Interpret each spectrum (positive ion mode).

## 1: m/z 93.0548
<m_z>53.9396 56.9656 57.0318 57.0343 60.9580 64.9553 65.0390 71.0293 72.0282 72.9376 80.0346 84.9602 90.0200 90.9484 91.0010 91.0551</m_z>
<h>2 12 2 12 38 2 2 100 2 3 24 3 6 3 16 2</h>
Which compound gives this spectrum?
The ion is C3H9O3+. Some main peaks are unassigned, so the spectrum may be mixed. RT = 8.9 min

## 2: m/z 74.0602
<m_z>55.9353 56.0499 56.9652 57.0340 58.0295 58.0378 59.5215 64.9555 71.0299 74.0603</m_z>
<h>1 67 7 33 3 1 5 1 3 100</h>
<assignment>"" "C3H6N+" "" "C3H5O+" "C2H4NO+" "" "" "" "" "C3H8NO+ (precursor)"</assignment>
Identity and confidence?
Likely formula C3H7NO ([M+H]+, ion C3H8NO+). RT = 8.8 min.
Chance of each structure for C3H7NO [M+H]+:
  Aminoacetone, CC(=O)CN 0.26
  Propanamide, CCC(N)=O 0.04
  3-Aminopropanal, NCCC=O 0.03
  none of these 0.67

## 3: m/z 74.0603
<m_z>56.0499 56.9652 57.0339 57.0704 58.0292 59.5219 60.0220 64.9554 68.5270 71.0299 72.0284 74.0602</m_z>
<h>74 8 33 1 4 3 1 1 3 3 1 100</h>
<assignment>"C3H6N+" "" "C3H5O+" "" "C2H4NO+" "" "" "" "" "" "" "C3H8NO+ (precursor)"</assignment>
Best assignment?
Likely formula C3H7NO ([M+H]+, ion C3H8NO+). RT = 9.0 min.
Chance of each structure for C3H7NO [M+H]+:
  Propanamide, CCC(N)=O 0.16
  Aminoacetone, CC(=O)CN 0.12
  N-Methylacetamide, CNC(C)=O 0.09
  Acetone oxime, CC(C)=NO 0.06
  3-Aminopropanal, NCCC=O 0.04
  none of these 0.53

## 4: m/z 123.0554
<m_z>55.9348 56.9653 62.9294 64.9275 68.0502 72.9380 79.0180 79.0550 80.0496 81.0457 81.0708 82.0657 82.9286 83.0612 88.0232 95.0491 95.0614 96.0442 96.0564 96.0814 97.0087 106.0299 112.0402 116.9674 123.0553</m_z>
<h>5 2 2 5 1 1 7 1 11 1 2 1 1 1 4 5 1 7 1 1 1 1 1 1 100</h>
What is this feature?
Likely formula C6H6N2O ([M+H]+, ion C6H7N2O+). RT = 8.9 min

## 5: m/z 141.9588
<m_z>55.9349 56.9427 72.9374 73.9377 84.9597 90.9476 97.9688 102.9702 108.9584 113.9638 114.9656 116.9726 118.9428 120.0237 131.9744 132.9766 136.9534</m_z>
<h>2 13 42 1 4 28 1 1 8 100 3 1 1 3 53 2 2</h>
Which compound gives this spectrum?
Likely inorganic or metal-containing ion. RT = 8.9 min

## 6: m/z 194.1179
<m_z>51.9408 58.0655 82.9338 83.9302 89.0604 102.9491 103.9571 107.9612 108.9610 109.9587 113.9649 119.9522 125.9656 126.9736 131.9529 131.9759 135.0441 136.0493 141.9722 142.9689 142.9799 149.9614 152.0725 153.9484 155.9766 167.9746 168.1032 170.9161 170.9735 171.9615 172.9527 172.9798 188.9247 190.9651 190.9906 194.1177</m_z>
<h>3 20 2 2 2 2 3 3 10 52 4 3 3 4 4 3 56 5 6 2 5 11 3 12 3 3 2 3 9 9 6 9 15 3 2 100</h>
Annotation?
Ion formula probably C11H16NO2+. RT = 8.8 min

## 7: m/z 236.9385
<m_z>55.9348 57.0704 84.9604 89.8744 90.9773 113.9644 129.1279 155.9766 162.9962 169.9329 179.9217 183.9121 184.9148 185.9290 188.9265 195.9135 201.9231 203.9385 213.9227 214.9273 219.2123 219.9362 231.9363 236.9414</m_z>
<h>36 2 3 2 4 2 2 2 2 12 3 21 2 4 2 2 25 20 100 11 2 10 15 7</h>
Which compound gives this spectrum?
Likely inorganic or metal-containing ion. RT = 8.9 min

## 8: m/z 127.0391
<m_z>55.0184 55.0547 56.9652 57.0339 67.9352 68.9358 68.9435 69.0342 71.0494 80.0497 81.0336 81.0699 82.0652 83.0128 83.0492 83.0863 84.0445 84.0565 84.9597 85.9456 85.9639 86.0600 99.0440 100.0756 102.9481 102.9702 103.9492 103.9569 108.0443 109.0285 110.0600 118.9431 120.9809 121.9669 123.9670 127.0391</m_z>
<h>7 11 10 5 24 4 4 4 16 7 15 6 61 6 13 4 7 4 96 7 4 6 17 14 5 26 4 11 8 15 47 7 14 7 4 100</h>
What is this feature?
Ion formula probably C6H7O3+. Some main peaks are unassigned, so the spectrum may be mixed. RT = 8.9 min

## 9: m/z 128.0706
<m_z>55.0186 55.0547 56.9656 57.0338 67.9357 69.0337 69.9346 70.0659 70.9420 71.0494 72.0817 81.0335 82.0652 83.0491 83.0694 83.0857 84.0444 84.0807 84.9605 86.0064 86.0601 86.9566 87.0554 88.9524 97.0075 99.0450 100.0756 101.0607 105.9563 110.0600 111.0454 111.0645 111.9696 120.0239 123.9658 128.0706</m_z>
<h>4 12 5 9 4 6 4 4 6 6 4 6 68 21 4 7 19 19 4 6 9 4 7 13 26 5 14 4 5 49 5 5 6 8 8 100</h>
<assignment>"C3H3O+" "C4H7+" "" "C3H5O+" "" "C4H5O+" "" "C4H8N+" "" "C4H7O+" "C4H10N+" "C5H5O+" "C5H8N+" "C5H7O+" "" "" "C4H6NO+" "C5H10N+" "" "" "C4H8NO+" "" "" "" "" "C5H7O2+" "C5H10NO+" "C5H9O2+" "" "C6H8NO+" "" "" "" "" "" "C6H10NO2+ (precursor)"</assignment>
Best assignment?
Likely formula C6H9NO2 ([M+H]+, ion C6H10NO2+). RT = 8.9 min.
Chance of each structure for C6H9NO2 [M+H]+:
  8-oxa-3-azabicyclo[5.1.0]octan-2-one, O=C1NCCCC2OC12 0.21
  2-azabicyclo[3.1.0]hexane-5-carboxylic acid, O=C(O)C12CCNC1C2 0.04
  8,9-dioxa-3-azatricyclo[4.2.1.02,4]nonane, C1OC2OC1CC1NC12 0.03
  none of these 0.72

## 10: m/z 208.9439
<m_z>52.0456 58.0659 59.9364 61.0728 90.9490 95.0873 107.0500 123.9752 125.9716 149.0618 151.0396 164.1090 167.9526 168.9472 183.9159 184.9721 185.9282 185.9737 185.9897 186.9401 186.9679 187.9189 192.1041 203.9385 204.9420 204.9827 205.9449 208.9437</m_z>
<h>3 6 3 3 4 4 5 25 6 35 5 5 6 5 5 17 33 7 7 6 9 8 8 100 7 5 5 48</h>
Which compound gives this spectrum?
Likely inorganic or metal-containing ion. RT = 8.9 min

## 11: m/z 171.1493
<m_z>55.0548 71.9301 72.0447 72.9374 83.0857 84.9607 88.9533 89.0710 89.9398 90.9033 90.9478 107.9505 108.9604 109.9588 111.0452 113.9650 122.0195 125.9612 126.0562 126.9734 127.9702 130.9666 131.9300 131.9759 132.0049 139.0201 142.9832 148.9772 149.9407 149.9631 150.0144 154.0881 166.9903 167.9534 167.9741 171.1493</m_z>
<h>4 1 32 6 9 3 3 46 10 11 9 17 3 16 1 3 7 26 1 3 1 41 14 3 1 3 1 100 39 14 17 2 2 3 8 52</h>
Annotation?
Ion formula probably C9H19N2O+. This scan alone may not settle the call. Some main peaks are unassigned, so the spectrum may be mixed. RT = 8.9 min

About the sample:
Species: Mus musculus
MS platform: Q-Exactive
Preparation in this study: Portal vein blood, C18 reversed-phase LC-MS in positive mode on a Q-Exactive.
Genotype: LDLR knockout
Time: 4 weeks
Material: portal vein blood
Medium: high-fat diet
Treatment: air (control)
Latitude and longitude as deposited: 32.84 N, 117.26 W
Method: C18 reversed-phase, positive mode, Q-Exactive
Study: Mouse Blood Metabolites
